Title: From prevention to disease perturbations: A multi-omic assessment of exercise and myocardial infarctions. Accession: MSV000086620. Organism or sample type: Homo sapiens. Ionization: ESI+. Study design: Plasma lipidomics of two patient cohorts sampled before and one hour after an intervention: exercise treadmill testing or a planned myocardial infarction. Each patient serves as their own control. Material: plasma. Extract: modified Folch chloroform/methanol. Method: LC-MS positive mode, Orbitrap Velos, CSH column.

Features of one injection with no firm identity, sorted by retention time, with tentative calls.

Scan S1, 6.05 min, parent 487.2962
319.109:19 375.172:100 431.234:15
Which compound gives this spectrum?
Tentatively CC(C)(C)c1cc2c(c(C(C)(C)C)c1)OP(=O)(O)Oc1c(cc(C(C)(C)C)cc1C(C)(C)C)C2 (C29H43O4P, [M+H]+). Likely class: Organic phosphoric acids and derivatives.
Ranked candidates for C29H43O4P [M+H]+: CC(C)(C)c1cc2c(c(C(C)(C)C)c1)OP(=O)(O)Oc1c(cc(C(C)(C)C)cc1C(C)(C)C)C2 (54%) | CC(C)(C)c1ccc2c(C(C)(C)C)c1Cc1c(C(C)(C)C)ccc(c1C(C)(C)C)OP(=O)(O)O2 (4%) | COP1(=O)Oc2c(cc(C(C)(C)C)cc2C(C)(C)C)-c2cc(C(C)(C)C)cc(C(C)(C)C)c2O1 (4%) | CC(C)(C)c1cc2c(c(C(C)(C)C)c1)Cc1c(cc(C(C)(C)C)cc1C(C)(C)C)OP(=O)(O)O2 (4%) | other (34%)
Fragment ions: m/z 319.109 C17H20O4P+ | m/z 375.172 C21H28O4P+ | m/z 431.234 C25H36O4P+ (loss of C4H8)

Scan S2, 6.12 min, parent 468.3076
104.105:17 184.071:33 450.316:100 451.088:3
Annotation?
The ion is C22H47NO7P+. Some main peaks are unassigned, so the spectrum may be mixed.

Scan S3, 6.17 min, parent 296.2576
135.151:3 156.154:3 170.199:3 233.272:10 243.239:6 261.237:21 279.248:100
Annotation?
The ion is C18H34NO2+. This scan alone may not settle the call. Some main peaks are unassigned, so the spectrum may be mixed.

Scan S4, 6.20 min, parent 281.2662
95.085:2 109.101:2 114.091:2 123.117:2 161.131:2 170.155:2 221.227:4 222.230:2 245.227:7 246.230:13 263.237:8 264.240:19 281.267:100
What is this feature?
The ion is C18H34NO+. What was isolated is the M+1 isotope of that ion.

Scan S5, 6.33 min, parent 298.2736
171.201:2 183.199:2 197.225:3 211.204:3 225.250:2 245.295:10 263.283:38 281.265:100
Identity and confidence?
Tentative composition C18H36NO2+. This scan alone may not settle the call. Some main peaks are unassigned, so the spectrum may be mixed.

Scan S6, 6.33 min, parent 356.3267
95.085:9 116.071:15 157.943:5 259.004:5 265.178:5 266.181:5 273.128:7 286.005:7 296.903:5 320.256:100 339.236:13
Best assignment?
Fragments with one fitting formula: 116.071 C5H10NO2+, 95.085 C7H11+. No confident formula. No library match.

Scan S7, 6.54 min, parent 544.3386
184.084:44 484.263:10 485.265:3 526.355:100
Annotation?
The ion is C28H51NO7P+. This scan alone may not settle the call. Some main peaks are unassigned, so the spectrum may be mixed.

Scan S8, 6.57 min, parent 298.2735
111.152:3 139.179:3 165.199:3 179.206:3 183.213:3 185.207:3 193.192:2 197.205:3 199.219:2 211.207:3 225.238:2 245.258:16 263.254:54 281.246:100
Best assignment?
Tentative composition C18H36NO2+.
